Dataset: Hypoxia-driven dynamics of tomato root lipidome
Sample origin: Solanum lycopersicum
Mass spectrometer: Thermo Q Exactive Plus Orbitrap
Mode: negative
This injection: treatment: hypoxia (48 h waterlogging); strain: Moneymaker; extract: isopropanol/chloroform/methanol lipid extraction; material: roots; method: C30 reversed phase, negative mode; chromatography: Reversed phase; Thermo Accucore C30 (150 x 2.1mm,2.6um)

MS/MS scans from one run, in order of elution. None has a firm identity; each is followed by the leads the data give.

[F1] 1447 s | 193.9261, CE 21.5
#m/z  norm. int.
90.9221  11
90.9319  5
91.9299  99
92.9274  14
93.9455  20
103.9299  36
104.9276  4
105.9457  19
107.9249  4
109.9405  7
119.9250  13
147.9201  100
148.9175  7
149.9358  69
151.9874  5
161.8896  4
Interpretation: Likely inorganic or metal-containing ion.

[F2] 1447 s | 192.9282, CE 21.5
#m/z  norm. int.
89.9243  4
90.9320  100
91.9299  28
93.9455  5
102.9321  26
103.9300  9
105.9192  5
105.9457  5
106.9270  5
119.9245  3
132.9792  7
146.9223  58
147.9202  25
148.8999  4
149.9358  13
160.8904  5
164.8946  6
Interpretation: Likely inorganic or metal-containing ion.

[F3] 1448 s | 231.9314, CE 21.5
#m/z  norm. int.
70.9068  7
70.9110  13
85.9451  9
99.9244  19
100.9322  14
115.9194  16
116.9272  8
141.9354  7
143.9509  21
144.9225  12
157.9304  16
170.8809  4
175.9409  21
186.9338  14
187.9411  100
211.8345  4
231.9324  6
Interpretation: Likely inorganic or metal-containing ion.

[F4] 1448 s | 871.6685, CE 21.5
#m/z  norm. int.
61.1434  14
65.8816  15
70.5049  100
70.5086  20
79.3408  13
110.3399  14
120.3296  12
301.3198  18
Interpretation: Best ion formula, uncertain: C53H91O9-. This scan alone may not settle the call. Some main peaks are unassigned, so the spectrum may be mixed.

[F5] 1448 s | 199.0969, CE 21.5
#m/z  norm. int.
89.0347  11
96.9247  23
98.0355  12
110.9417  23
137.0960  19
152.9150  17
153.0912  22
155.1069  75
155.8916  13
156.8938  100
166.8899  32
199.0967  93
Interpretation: Neutral losses: CO2 to 155.1069. The spectrum may be mixed.

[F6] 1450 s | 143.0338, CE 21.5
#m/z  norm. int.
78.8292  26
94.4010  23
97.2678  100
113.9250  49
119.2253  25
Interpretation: Likely inorganic or metal-containing ion. This scan alone may not settle the call. The spectrum may be mixed.

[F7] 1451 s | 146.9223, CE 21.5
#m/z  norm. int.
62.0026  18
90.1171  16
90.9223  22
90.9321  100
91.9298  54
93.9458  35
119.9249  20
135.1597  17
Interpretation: Likely inorganic or metal-containing ion.

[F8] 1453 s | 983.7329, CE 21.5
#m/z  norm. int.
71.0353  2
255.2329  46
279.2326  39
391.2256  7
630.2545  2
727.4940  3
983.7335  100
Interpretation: Tentatively CCCCCC=CCC=CCCCCCCCC(=O)OC(CO)COP(=O)(O)OCC(COC(=O)CCCCCCCCCCC)OC(=O)CCCCCCCCCCCCCCCCCCC or a related isomer (C56H105O11P, [M-H]-).
Annotated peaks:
- 255.2329 = C16H31O2-
- 279.2326 = C18H31O2-
- 391.2256 = C19H36O6P-
- 727.4940 = C40H72O9P-
- 983.7335 = precursor
Structure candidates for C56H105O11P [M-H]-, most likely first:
- 0.06 CCCCCC=CCC=CCCCCCCCC(=O)OC(COC(=O)CCCCCCCCCCCCCCC)COP(=O)(O)OCC(CO)OC(=O)CCCCCCCCCCCCCCC
- 0.04 CCCCCC=CCC=CCCCCCCCC(=O)OC(COC(=O)CCCCCCCCCCCCC)COP(=O)(O)OCC(CO)OC(=O)CCCCCCCCCCCCCCCCC
- 0.03 CCCCCC=CCC=CCCCCCCCC(=O)OC(COC(=O)CCCCCCCCCCCCCCC)COP(=O)(O)OCC(O)COC(=O)CCCCCCCCCCCCCCC (in silico)
- 0.03 CCCCCC=CCC=CCCCCCCCC(=O)OC(CO)COP(=O)(O)OCC(COC(=O)CCCCCCCCCCC)OC(=O)CCCCCCCCCCCCCCCCCCC
- 0.84 other

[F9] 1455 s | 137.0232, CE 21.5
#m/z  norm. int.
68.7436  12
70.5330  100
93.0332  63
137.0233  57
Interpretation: Likely inorganic or metal-containing ion. This scan alone may not settle the call.

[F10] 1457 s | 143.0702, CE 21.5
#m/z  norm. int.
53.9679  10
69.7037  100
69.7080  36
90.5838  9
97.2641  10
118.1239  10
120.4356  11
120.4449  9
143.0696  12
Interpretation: Likely inorganic or metal-containing ion. This scan alone may not settle the call.

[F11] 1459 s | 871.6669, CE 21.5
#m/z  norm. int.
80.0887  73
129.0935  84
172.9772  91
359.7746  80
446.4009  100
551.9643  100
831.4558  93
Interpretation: Best ion formula, uncertain: C53H91O9-. This scan alone may not settle the call. Some main peaks are unassigned, so the spectrum may be mixed.

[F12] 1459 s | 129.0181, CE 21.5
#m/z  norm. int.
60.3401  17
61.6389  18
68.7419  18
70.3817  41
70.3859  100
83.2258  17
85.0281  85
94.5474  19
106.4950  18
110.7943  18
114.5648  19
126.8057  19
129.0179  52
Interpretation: Likely inorganic or metal-containing ion. This scan alone may not settle the call. The spectrum may be mixed.

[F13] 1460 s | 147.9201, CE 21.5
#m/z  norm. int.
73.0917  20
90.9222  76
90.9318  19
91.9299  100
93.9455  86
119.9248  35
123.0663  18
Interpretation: Likely inorganic or metal-containing ion.

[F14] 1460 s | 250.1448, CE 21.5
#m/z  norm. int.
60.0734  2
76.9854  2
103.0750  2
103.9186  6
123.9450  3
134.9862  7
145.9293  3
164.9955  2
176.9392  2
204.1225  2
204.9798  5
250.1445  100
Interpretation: Likely inorganic or metal-containing ion. This scan alone may not settle the call.

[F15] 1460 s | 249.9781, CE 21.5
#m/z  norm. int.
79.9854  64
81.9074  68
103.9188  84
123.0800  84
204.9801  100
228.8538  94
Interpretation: Likely inorganic or metal-containing ion. The spectrum may be mixed.

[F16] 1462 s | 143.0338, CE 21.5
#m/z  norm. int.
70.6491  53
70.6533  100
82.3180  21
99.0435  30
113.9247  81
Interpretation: Likely inorganic or metal-containing ion. This scan alone may not settle the call. The spectrum may be mixed.

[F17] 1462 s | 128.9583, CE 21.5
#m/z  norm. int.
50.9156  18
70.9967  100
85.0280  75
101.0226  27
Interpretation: Likely inorganic or metal-containing ion. This scan alone may not settle the call. The spectrum may be mixed.

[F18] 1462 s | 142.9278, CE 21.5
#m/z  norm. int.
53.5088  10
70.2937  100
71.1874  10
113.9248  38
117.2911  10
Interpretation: Likely inorganic or metal-containing ion. This scan alone may not settle the call. The spectrum may be mixed.

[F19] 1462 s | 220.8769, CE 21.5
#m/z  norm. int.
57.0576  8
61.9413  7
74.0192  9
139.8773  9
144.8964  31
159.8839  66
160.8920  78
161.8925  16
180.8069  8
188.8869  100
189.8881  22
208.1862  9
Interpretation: Likely inorganic or metal-containing ion.

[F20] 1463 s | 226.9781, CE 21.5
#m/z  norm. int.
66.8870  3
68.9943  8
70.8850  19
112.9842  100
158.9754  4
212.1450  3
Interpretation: Likely inorganic or metal-containing ion. This scan alone may not settle the call.

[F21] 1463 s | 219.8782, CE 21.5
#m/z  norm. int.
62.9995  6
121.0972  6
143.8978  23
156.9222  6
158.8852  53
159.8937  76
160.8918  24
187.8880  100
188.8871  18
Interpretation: Likely inorganic or metal-containing ion.

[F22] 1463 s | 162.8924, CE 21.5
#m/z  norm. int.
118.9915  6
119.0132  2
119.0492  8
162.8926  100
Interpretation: Likely inorganic or metal-containing ion. This scan alone may not settle the call.
